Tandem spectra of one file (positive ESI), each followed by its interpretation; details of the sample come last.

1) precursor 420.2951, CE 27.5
67.0551 : 4870 <C5H7+>;
81.0706 : 8651 <C6H9+>;
91.0547 : 3010 <C7H7+>;
93.0703 : 5659 <C7H9+>;
95.0861 : 5380 <C7H11+>;
105.0700 : 3010 <C8H9+>;
107.0860 : 6718 <C8H11+>;
109.1014 : 3689 <C8H13+>;
119.0856 : 4060 <C9H11+>;
121.1015 : 3320 <C9H13+>;
131.0853 : 3010 <C10H11+>;
133.1015 : 3559 <C10H13+>;
159.1168 : 3969 <C12H15+>;
269.1746 : 7748;
275.2005 : 4528 <C18H27O2+>;
297.2054 : 2981;
349.2375 : 9999 <C21H33O4+ (loss of H9NO3)>;
367.2486 : 4860 <C21H35O5+ (loss of 2 H2O + NH3)>
Result: C21H42NO7+; most likely C21H38O7 as [M+NH4]+. No structure assigned.

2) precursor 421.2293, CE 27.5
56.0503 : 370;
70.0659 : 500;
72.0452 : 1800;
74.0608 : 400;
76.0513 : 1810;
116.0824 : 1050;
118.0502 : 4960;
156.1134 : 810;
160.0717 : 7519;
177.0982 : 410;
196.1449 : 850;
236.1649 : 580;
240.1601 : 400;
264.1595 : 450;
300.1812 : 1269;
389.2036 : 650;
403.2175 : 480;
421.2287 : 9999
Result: Low-mass fragments fit 156.1134 C7H14N3O+, 118.0502 C4H8NO3+, 116.0824 C4H10N3O+. Candidate ion formulas, none certain: C17H33N4O8+ (67% of fragment height). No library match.

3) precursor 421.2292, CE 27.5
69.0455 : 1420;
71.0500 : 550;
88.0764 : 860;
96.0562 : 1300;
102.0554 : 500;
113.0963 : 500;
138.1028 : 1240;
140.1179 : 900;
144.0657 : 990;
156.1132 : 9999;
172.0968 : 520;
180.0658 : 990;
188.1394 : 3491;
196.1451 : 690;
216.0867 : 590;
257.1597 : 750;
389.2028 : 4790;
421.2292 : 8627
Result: Losses from the precursor: CH4O to 389.2028. Candidate ion formulas, none certain: C17H33N4O8+ (87% of fragment height). If right, neutral C17H32N4O8, [M+H]+. If C17H33N4O8+: assigned ions: 389.2028 C16H29N4O7+, 216.0867 C9H14NO5+, 196.1451 C10H18N3O+, 188.1394 C8H18N3O2+, 180.0658 C9H10NO3+, 172.0968 C8H14NO3+, 156.1132 C7H14N3O+, 144.0657 C6H10NO3+, 140.1179 C7H14N3+, 138.1028 C7H12N3+, 113.0963 C7H13O+, 102.0554 C4H8NO2+, 96.0562 C4H6N3+, 88.0764 C4H10NO+, 71.0500 C4H7O+, 69.0455 C3H5N2+. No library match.

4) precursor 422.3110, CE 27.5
67.0551 : 3859 <C5H7+>;
79.0549 : 1529 <C6H7+>;
81.0706 : 3789 <C6H9+>;
83.0862 : 1500 <C6H11+>;
93.0705 : 2690 <C7H9+>;
95.0860 : 1770 <C7H11+>;
107.0857 : 1990 <C8H11+>;
109.1016 : 2890 <C8H13+>;
133.1012 : 1290 <C10H13+>;
149.1327 : 2020 <C11H17+>;
159.1173 : 1540 <C12H15+>;
173.1178 : 1479 <C9H17O3+>;
177.1275 : 1290 <C12H17O+>;
229.1432 : 3491 <C12H21O4+>;
269.1747 : 9999;
277.2162 : 1300 <C18H29O2+>;
351.2534 : 4189 <C21H35O4+ (loss of H9NO3)>;
369.2622 : 2610
Result: The ion is C21H44NO7+. Class: Fatty Acyls.

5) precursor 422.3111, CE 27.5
67.0551 : 4599 <C5H7+>;
69.0706 : 1330 <C5H9+>;
81.0706 : 4660 <C6H9+>;
83.0862 : 1889 <C6H11+>;
93.0705 : 3410 <C7H9+>;
95.0861 : 2220 <C7H11+>;
109.1017 : 4460 <C8H13+>;
119.0858 : 1369 <C9H11+>;
121.1015 : 1360 <C9H13+>;
133.1013 : 1330 <C10H13+>;
149.1325 : 2829 <C11H17+>;
159.1166 : 2159 <C12H15+>;
173.1170 : 2080 <C9H17O3+>;
177.1273 : 1470 <C12H17O+>;
229.1435 : 4199 <C12H21O4+>;
269.1745 : 9999;
351.2515 : 4309;
369.2636 : 3010 <C21H37O5+ (loss of 2 H2O + NH3)>
Result: The ion is C21H44NO7+. Class: Fatty Acyls.

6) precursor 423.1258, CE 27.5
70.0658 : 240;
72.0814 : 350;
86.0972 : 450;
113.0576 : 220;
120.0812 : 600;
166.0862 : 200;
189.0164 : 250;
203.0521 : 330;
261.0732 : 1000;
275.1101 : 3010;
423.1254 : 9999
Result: Losses from the precursor: C6H10O5 to 261.0732. Low-mass fragments fit 120.0812 C8H10N+, 72.0814 C4H10N+, 70.0658 C4H8N+. No formula scored well. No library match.

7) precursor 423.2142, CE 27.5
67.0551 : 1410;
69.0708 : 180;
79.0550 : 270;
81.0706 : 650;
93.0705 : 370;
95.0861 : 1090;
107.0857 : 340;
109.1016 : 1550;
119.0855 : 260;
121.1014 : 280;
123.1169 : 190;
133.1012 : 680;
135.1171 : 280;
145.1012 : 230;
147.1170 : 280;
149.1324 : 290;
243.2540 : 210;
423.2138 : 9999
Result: Low-mass fragments fit 149.1324 C11H17+, 147.1170 C11H15+, 145.1012 C11H13+, 135.1171 C10H15+, 133.1012 C10H13+, 123.1169 C9H15+, 121.1014 C9H13+, 119.0855 C9H11+, 109.1016 C8H13+, 107.0857 C8H11+, 95.0861 C7H11+, 93.0705 C7H9+. No formula scored well. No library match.

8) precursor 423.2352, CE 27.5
67.0551 : 230 <C5H7+>;
69.0705 : 80 <C5H9+>;
81.0707 : 270 <C6H9+>;
93.0702 : 120 <C7H9+>;
95.0861 : 110 <C7H11+>;
103.1259 : 70;
105.0704 : 70 <C8H9+>;
107.0861 : 100 <C8H11+>;
109.1017 : 330 <C8H13+>;
119.0858 : 80 <C9H11+>;
121.1011 : 240 <C9H13+>;
133.1013 : 140 <C10H13+>;
135.1165 : 120 <C10H15+>;
145.1015 : 140 <C11H13+>;
147.1170 : 90 <C11H15+>;
161.1333 : 80 <C12H17+>;
349.1979 : 90 <C18H30NaO5+ (loss of C3H6O2)>;
423.2351 : 9999 <C21H36NaO7+ (precursor)>
Result: C21H36NaO7+; most likely C21H36O7 as [M+Na]+. No structure assigned.

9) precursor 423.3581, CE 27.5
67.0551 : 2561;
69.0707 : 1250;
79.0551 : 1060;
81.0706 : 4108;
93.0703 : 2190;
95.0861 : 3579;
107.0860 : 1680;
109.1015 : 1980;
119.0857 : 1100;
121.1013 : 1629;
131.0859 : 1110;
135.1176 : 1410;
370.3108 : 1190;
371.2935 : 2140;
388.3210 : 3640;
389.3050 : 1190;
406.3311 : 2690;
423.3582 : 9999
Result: Losses from the precursor: H2O + NH3 to 388.3210. Low-mass fragments fit 135.1176 C10H15+, 131.0859 C10H11+, 121.1013 C9H13+, 119.0857 C9H11+, 109.1015 C8H13+, 107.0860 C8H11+, 95.0861 C7H11+, 93.0703 C7H9+. No formula scored well. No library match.

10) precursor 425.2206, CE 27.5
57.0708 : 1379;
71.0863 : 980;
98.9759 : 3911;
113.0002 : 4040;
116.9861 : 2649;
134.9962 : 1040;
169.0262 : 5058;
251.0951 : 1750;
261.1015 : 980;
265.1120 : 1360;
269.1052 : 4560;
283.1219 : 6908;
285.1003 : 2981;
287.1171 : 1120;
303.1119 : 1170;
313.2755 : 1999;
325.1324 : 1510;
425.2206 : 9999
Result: No formula scored well. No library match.

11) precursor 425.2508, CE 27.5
69.0707 : 840 <C5H9+>;
81.0704 : 1410 <C6H9+>;
83.0861 : 550 <C6H11+>;
95.0861 : 1560 <C7H11+>;
96.0188 : 560;
97.0264 : 2250 <C3H6NaO2+>;
109.1015 : 520 <C8H13+>;
113.0214 : 630 <C3H6NaO3+>;
133.1015 : 530 <C10H13+>;
135.1169 : 660 <C10H15+>;
156.0392 : 1600;
169.0469 : 2170 <C6H10NaO4+>;
198.1501 : 610;
295.1519 : 1780 <C14H24NaO5+>;
337.1628 : 1420 <C16H26NaO6+ (loss of C5H12O)>;
373.2702 : 530;
390.3003 : 550;
425.2509 : 9999 <C21H38NaO7+ (precursor)>
Result: Tentative composition C21H38NaO7+.

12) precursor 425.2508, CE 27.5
69.0707 : 840 <C5H9+>;
81.0704 : 1410 <C6H9+>;
83.0861 : 550 <C6H11+>;
95.0861 : 1560 <C7H11+>;
96.0188 : 560;
97.0264 : 2250 <C3H6NaO2+>;
109.1015 : 520 <C8H13+>;
113.0214 : 630 <C3H6NaO3+>;
133.1015 : 530 <C10H13+>;
135.1169 : 660 <C10H15+>;
156.0392 : 1600;
169.0469 : 2170 <C6H10NaO4+>;
198.1501 : 610;
295.1519 : 1780 <C14H24NaO5+>;
337.1628 : 1420 <C16H26NaO6+ (loss of C5H12O)>;
373.2702 : 530;
390.3003 : 550;
425.2509 : 9999 <C21H38NaO7+ (precursor)>
Result: Tentative composition C21H38NaO7+.

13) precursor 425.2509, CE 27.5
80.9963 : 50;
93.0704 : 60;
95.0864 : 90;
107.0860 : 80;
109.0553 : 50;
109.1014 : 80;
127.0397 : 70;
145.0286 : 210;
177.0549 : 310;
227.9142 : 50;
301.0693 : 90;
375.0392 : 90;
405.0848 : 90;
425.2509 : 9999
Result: Low-mass fragments fit 127.0397 C6H7O3+, 109.1014 C8H13+, 107.0860 C8H11+, 93.0704 C7H9+. Candidate ion formulas, none certain: C21H38NaO7+ (53% of fragment height). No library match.

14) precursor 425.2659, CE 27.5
57.0344 : 710 <C3H5O+>;
57.0708 : 2549 <C4H9+>;
71.0863 : 2259 <C5H11+>;
81.0707 : 800 <C6H9+>;
83.0862 : 470 <C6H11+>;
85.1018 : 1369 <C6H13+>;
86.0970 : 680;
95.0862 : 1220 <C7H11+>;
109.1015 : 650 <C8H13+>;
113.0002 : 7719 <CH6O4P+>;
169.0260 : 9999 <C4H10O5P+>;
283.1694 : 1670;
284.1724 : 2700;
313.2737 : 3730 <C19H37O3+>;
340.2344 : 1150;
407.2556 : 1490 <C20H40O6P+ (loss of H2O)>
Result: [M+H]+ of C20H41O7P; a weak lead is CCCCCCCCCCCCCCCC(=O)OCC(O)COP(=O)(O)OC or something close to it. Class: Glycerophospholipids.
Candidates for C20H41O7P [M+H]+, with the chance of each: CCCCCCCCCCCCCCCC(=O)OCC(O)COP(=O)(O)OC (67%); CCCCCCCCCCCCCCCC(=O)OC(CO)COP(=O)(O)OC (in silico) (3%); something else (30%)

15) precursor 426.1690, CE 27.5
70.0660 : 800 <C4H8N+>;
72.0817 : 410 <C4H10N+>;
84.0813 : 510 <C5H10N+>;
86.0969 : 440 <C5H12N+>;
122.0602 : 3410 <C7H8NO+>;
124.0759 : 2580 <C7H10NO+>;
136.0758 : 9999 <C8H10NO+>;
138.0915 : 2949 <C8H12NO+>;
150.0550 : 4221 <C8H8NO2+>;
152.0707 : 2959 <C8H10NO2+>;
164.0705 : 7597 <C9H10NO2+>;
168.0656 : 630 <C8H10NO3+>;
182.0815 : 870 <C9H12NO3+>;
245.0954 : 400 <C10H17N2O3S+>;
287.1393 : 2900 <C16H19N2O3+>;
305.1492 : 5707 <C16H21N2O4+>;
426.1689 : 5981 <C19H28N3O6S+ (precursor)>
Result: Tentative composition C19H28N3O6S+.

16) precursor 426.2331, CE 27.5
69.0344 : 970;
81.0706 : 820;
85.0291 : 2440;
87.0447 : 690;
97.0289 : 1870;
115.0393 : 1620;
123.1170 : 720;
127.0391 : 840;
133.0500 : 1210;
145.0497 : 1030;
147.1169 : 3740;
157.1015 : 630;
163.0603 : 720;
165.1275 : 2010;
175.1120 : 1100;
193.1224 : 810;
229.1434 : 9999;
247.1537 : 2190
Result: Candidate ion formulas, none certain: C18H36NO10+ (96% of fragment height). If right, neutral C18H32O10, [M+NH4]+. If C18H36NO10+: fragments: 247.1537 C12H23O5+, 229.1434 C12H21O4+, 193.1224 C12H17O2+, 175.1120 C12H15O+, 165.1275 C11H17O+, 163.0603 C6H11O5+, 157.1015 C12H13+, 147.1169 C11H15+, 145.0497 C6H9O4+, 133.0500 C5H9O4+, 127.0391 C6H7O3+, 123.1170 C9H15+, 115.0393 C5H7O3+, 97.0289 C5H5O2+, 87.0447 C4H7O2+, 85.0291 C4H5O2+, 81.0706 C6H9+, 69.0344 C4H5O+. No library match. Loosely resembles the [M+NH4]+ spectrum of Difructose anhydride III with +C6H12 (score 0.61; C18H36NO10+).

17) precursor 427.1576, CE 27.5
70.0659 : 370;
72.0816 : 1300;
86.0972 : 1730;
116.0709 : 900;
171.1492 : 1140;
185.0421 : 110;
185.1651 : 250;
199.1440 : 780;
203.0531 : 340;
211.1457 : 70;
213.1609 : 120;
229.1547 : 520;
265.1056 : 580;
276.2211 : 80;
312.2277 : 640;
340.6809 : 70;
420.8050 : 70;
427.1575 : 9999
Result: Losses from the precursor: C6H10O5 to 265.1056. Low-mass fragments fit 171.1492 C9H19N2O+, 116.0709 C5H10NO2+, 86.0972 C5H12N+. No formula scored well. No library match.

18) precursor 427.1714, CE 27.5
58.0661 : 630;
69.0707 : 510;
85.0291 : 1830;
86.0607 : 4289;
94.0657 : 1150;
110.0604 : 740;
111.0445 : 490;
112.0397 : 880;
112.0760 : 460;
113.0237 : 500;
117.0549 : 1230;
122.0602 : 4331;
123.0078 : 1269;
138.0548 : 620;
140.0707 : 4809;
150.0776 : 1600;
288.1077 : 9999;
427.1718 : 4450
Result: Candidate ion formulas, none certain: C19H27N2O9+ (85% of fragment height). If right, neutral C19H26N2O9, [M+H]+. If C19H27N2O9+: main product ions: 288.1077 C12H18NO7+, 140.0707 C7H10NO2+, 138.0548 C7H8NO2+, 122.0602 C7H8NO+, 117.0549 C5H9O3+, 113.0237 C5H5O3+, 112.0760 C6H10NO+, 112.0397 C5H6NO2+, 111.0445 C6H7O2+, 110.0604 C6H8NO+, 94.0657 C6H8N+, 86.0607 C4H8NO+, 85.0291 C4H5O2+, 69.0707 C5H9+, 58.0661 C3H8N+. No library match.

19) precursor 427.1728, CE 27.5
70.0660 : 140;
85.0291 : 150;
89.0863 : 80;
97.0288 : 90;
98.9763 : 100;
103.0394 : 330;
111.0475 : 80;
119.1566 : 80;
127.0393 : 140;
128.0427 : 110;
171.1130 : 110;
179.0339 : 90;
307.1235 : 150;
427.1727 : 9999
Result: Low-mass fragments fit 171.1130 C8H15N2O2+, 127.0393 C6H7O3+, 103.0394 C4H7O3+, 97.0288 C5H5O2+, 85.0291 C4H5O2+. No formula scored well. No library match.

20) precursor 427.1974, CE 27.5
87.0558 : 490 <C3H7N2O+>;
120.0811 : 9999 <C8H10N+>;
130.0653 : 2170 <C9H8N+>;
144.0811 : 480 <C10H10N+>;
166.0863 : 790 <C9H12NO2+>;
172.0754 : 780 <C11H10NO+>;
175.0865 : 1820 <C10H11N2O+>;
177.1024 : 830 <C10H13N2O+>;
200.0707 : 660 <C12H10NO2+>;
217.0971 : 1100 <C12H13N2O2+>;
234.1237 : 2981 <C12H16N3O2+>;
262.1186 : 2710 <C13H16N3O3+>
Result: Likely Asn-Phe-Phe, NC(=O)CC(N)C(=O)NC(Cc1ccccc1)C(=O)NC(Cc1ccccc1)C(=O)O or a close isomer (C22H26N4O5, [M+H]+). Class: Polypeptides.
Candidates for C22H26N4O5 [M+H]+, with the chance of each: Asn-Phe-Phe, NC(=O)CC(N)C(=O)NC(Cc1ccccc1)C(=O)NC(Cc1ccccc1)C(=O)O (73%); something else (27%)

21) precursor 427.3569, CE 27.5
55.0552 : 670 <C4H7+>;
57.0708 : 590 <C4H9+>;
69.0707 : 3379 <C5H9+>;
81.0708 : 520 <C6H9+>;
83.0863 : 1040 <C6H11+>;
95.0864 : 520 <C7H11+>;
97.1017 : 470 <C7H13+>;
109.1016 : 410 <C8H13+>;
149.0961 : 940 <C10H13O+>;
163.1117 : 690 <C11H15O+>;
165.0911 : 9999 <C10H13O2+>;
177.0909 : 870 <C11H13O2+>;
191.1066 : 840 <C12H15O2+>;
203.1061 : 550 <C13H15O2+>;
205.1226 : 1120 <C13H17O2+>;
427.3568 : 3169 <C29H47O2+ (precursor)>
Result: C29H47O2+; most likely C29H46O2 as [M+H]+. No structure assigned.
Candidates for C29H46O2 [M+H]+, with the chance of each: CC(C)=CCCC(C)=CCCC(C)CCCC1(C)CCc2c(C)c(O)c(C)c(C)c2O1 (49%); something else (51%)

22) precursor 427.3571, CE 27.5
55.0552 : 1780 <C4H7+>;
57.0708 : 2049 <C4H9+>;
69.0707 : 3291 <C5H9+>;
71.0863 : 1280 <C5H11+>;
83.0862 : 2539 <C6H11+>;
95.0858 : 880 <C7H11+>;
97.1018 : 1739 <C7H13+>;
111.1170 : 820 <C8H15+>;
149.0963 : 2430 <C10H13O+>;
163.1116 : 760 <C11H15O+>;
165.0910 : 9999 <C10H13O2+>;
177.0914 : 1140 <C11H13O2+>;
191.1066 : 2099 <C12H15O2+>;
203.1073 : 810 <C13H15O2+>;
205.1222 : 1500 <C13H17O2+>;
219.1374 : 960 <C14H19O2+>;
231.1384 : 840 <C15H19O2+>;
427.3568 : 7250 <C29H47O2+ (precursor)>
Result: C29H47O2+; most likely C29H46O2 as [M+H]+. No structure assigned.
Candidates for C29H46O2 [M+H]+, with the chance of each: CC(C)=CCCC(C)=CCCC(C)CCCC1(C)CCc2c(C)c(O)c(C)c(C)c2O1 (49%); something else (51%)

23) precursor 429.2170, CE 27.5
256.2645 : 110;
327.1495 : 240 <C22H19N2O+>;
341.1650 : 130 <C23H21N2O+ (loss of C4H8O2)>;
400.1780 : 220 <C25H24N2O3+•>;
401.1856 : 1889 <C25H25N2O3+ (loss of C2H4)>;
429.2172 : 9999 <C27H29N2O3+ (precursor)>
Result: C27H29N2O3+; most likely C27H28N2O3 as [M+H]+. No structure assigned. Class: Benzopyrans.
Candidates for C27H28N2O3 [M+H]+, with the chance of each: CCN=c1cc2oc3cc(NCC)c(C)cc3c(-c3ccccc3C(=O)OC)c-2cc1C (45%); CCNc1cc2oc3cc(=NC)c(C)cc-3c(-c3ccccc3C(=O)OCC)c2cc1C (4%); something else (51%)

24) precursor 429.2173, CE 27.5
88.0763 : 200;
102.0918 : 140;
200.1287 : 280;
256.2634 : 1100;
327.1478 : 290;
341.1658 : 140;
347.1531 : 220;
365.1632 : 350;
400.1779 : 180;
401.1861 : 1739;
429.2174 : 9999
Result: Losses from the precursor: C2H4 to 401.1861. Low-mass fragments fit 102.0918 C5H12NO+, 88.0763 C4H10NO+. No formula scored well. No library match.

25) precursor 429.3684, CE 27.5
70.0660 : 630 <C4H8N+>;
88.0763 : 2190 <C4H10NO+>;
102.0918 : 1410 <C5H12NO+>;
111.0809 : 420 <C7H11O+>;
113.0001 : 420;
139.0754 : 660 <C8H11O2+>;
183.1017 : 1160 <C10H15O3+>;
200.1281 : 2900 <C10H18NO3+>;
256.2633 : 9999 <C16H34NO+>;
274.2740 : 430 <C16H36NO2+>;
401.1863 : 1340;
429.3706 : 7621 <C24H49N2O4+ (precursor)>
Result: Tentative composition C24H49N2O4+.

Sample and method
Source given for the study: Astragalus membranaceus
Instrument: Q Exactive
Data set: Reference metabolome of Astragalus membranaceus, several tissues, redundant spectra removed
